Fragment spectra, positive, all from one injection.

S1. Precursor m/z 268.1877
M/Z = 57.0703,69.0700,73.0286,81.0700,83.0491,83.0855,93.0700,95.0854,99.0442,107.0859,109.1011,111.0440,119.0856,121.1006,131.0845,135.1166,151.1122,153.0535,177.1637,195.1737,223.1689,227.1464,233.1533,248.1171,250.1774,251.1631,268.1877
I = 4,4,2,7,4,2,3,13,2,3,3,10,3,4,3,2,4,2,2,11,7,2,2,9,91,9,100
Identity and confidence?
Precursor loses H2O to 250.1774. Formula candidates: C13H27NNaO3+ (78% of fragment height). tR 4.7 min.

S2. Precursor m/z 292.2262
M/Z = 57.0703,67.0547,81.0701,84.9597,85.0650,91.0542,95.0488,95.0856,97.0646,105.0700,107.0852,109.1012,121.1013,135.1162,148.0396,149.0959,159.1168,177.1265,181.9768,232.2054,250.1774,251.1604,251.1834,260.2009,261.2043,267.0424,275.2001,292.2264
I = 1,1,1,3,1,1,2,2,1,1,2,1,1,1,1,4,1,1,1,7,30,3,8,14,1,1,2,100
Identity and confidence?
Ion formula probably C18H30NO2+. A better scan would help confirm this. tR 4.7 min.

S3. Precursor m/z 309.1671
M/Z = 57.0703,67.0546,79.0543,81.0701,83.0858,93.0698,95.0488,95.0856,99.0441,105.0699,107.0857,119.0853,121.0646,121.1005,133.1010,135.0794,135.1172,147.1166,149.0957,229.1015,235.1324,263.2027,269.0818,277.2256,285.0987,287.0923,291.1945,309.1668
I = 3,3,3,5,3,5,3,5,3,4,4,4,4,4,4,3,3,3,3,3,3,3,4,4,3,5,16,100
ann = C4H9+,C5H7+,C6H7+,C6H9+,C6H11+,C7H9+,C6H7O+,C7H11+,C5H7O2+,C8H9+,C8H11+,C9H11+ (loss of C6H15NaO5),C8H9O+ (loss of C7H17NaO4),C9H13+ (loss of C6H13NaO5),C10H13+ (loss of C5H13NaO5),C9H11O+ (loss of C6H15NaO4),C10H15+ (loss of C5H11NaO5),C11H15+ (loss of C4H11NaO5),C10H13O+ (loss of C5H13NaO4),-,C14H19O3+ (loss of CH7NaO2),-,-,-,-,-,-,C15H26NaO5+ precursor
What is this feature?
Ion formula probably C15H26NaO5+. Another ion of the same compound would help confirm this. Confidence 0.79. tR 4.7 min.

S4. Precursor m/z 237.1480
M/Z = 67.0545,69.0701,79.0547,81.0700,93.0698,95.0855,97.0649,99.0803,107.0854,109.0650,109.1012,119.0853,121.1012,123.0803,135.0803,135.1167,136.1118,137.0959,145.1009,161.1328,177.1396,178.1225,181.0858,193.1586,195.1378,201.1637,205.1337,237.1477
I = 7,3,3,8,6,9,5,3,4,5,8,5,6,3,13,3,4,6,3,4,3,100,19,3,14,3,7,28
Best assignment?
Ion formula C14H21O3+; adduct and structure open. Much of the strong signal is not assigned to this ion. tR 4.7 min.

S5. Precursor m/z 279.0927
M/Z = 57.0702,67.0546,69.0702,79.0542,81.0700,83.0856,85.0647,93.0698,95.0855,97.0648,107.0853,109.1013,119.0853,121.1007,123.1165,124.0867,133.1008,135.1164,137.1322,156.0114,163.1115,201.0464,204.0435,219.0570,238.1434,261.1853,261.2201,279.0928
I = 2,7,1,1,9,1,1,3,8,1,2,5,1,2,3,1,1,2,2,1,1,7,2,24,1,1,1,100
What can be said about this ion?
Ion formula C18H16OP+; adduct and structure open. tR 4.8 min.

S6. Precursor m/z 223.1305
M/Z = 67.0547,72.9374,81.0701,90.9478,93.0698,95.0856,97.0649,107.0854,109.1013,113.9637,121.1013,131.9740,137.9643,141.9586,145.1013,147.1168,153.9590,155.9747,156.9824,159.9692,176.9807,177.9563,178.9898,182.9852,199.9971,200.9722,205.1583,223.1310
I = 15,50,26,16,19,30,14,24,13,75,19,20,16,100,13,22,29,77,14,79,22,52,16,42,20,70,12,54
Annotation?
Fragments with one fitting formula: 109.1013 C8H13+, 97.0649 C6H9O+, 95.0856 C7H11+, 81.0701 C6H9+, 67.0547 C5H7+. tR 4.8 min.

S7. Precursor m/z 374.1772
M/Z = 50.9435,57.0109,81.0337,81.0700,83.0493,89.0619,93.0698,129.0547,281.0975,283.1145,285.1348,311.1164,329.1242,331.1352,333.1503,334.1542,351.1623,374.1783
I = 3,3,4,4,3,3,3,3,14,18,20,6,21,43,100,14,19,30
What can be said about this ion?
Reads as metal adduct ion. Confidence 0.58. tR 4.8 min.

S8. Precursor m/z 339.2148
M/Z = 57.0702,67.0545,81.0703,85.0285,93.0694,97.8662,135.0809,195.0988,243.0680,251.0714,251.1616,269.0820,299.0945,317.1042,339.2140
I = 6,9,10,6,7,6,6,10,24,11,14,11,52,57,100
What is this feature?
Fragments with one fitting formula: 135.0809 C9H11O+, 93.0694 C7H9+, 85.0285 C4H5O2+, 81.0703 C6H9+, 67.0545 C5H7+, 57.0702 C4H9+. tR 4.9 min.

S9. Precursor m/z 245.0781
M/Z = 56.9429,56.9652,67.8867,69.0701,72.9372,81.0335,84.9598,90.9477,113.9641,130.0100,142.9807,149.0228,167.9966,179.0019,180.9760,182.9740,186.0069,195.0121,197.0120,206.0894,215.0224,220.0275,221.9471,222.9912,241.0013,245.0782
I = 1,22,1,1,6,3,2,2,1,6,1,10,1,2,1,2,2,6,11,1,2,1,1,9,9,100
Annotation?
Ion formula probably C12H14NaO4+. tR 5.0 min.

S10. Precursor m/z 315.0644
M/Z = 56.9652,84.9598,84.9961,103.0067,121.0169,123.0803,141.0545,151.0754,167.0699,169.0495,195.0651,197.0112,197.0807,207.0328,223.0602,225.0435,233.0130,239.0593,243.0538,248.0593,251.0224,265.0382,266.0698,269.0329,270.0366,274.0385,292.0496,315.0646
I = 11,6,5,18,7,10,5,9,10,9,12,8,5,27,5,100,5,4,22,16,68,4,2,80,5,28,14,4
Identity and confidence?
Fragments with one fitting formula: 169.0495 C8H9O4+, 151.0754 C9H11O2+, 141.0545 C7H9O3+, 123.0803 C8H11O+. tR 5.0 min.

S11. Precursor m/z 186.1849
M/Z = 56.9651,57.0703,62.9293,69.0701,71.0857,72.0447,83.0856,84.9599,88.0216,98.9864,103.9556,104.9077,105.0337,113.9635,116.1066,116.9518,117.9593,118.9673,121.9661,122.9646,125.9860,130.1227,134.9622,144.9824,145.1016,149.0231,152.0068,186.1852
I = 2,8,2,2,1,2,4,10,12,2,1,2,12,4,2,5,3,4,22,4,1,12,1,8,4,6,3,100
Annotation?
Ion formula probably C11H24NO+. tR 5.0 min.

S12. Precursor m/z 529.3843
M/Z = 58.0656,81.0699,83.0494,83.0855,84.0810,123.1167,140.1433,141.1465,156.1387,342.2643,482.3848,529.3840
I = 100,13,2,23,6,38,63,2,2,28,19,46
ann = C3H8N+,C6H9+,-,C6H11+,C5H10N+,C9H15+,C9H18N+,-,-,C19H36NO4+ (loss of C9H17NO3),-,C28H53N2O7+ precursor
Identity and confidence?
Likely formula C28H52N2O7 ([M+H]+, ion C28H53N2O7+). Confidence 0.86. tR 5.1 min.

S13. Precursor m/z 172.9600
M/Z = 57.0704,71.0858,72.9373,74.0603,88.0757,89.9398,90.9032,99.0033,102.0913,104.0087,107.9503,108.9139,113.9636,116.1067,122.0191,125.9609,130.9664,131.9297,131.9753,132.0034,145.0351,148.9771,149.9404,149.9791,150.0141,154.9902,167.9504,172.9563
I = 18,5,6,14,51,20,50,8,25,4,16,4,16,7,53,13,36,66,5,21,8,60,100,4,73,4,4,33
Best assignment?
Reads as inorganic or metal-containing ion. Confidence 0.80. tR 5.1 min.

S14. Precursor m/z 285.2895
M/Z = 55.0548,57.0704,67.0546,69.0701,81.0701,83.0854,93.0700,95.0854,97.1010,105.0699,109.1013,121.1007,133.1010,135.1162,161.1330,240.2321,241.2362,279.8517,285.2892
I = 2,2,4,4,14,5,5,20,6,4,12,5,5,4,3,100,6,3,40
ann = -,-,-,C5H9+,C6H9+,C6H11+,C7H9+ (loss of C10H28N2O),C7H11+ (loss of C10H26N2O),C7H13+ (loss of C10H24N2O),-,C8H13+ (loss of C9H24N2O),C9H13+ (loss of C8H24N2O),C10H13+ (loss of C7H24N2O),-,-,C15H30NO+ (loss of C2H7N),-,-,C17H37N2O+ precursor
Identity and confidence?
Likely N-[3-(Dimethylamino)propyl]dodecanamide, CCCCCCCCCCCC(=O)NCCCN(C)C or a close isomer (C17H36N2O, [M+H]+). Confidence 0.73. tR 5.1 min.
Structure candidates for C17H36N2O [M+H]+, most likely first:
- N-[3-(Dimethylamino)propyl]dodecanamide, CCCCCCCCCCCC(=O)NCCCN(C)C 73%
- other 27%

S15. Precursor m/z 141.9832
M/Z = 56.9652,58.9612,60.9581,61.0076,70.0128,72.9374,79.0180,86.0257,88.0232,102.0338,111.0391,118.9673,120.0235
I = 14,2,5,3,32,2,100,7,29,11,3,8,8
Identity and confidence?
Fragments with one fitting formula: 79.0180 C5H3O+. tR 5.1 min.

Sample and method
Organism: Mus musculus
Instrument: Q Exactive
Sample metadata: material: serum; treatment: sleep deprivation; method: C18 reverse phase, positive mode, Q Exactive; extract: methanol-water (4:1); strain: C57BL/6N
Project: ONR Primary - plasma
